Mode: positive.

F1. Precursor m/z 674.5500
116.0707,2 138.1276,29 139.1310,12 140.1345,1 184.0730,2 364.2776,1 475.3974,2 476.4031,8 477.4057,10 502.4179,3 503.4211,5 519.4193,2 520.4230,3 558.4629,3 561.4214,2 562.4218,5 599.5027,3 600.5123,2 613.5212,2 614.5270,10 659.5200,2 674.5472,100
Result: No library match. Formula: undetermined. Losses from the precursor: C2H4O2 to 614.5270. Fragments with one fitting formula: 138.1276 C9H16N+, 116.0707 C5H10NO2+. RT = 2383 s

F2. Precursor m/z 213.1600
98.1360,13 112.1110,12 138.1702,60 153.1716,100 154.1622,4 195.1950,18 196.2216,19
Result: Composition C11H21N2O2+; not identified further. A better scan would help confirm this. Some main peaks are unassigned, so the spectrum may be mixed. RT = 2389 s

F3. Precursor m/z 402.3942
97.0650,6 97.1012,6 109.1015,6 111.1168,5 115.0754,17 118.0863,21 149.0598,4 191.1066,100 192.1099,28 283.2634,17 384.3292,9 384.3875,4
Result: Tentative composition C24H52NO3+. A better scan would help confirm this. RT = 2394 s

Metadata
Sample origin: Homo sapiens
Instrument: LTQ Orbitrap Velos
Study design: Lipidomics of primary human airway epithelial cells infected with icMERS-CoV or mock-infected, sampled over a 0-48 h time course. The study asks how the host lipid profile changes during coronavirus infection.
Treatment: mock infection
Method: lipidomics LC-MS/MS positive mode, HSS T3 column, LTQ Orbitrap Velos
Material: primary human airway epithelial cells
Time: 0 h
Dataset: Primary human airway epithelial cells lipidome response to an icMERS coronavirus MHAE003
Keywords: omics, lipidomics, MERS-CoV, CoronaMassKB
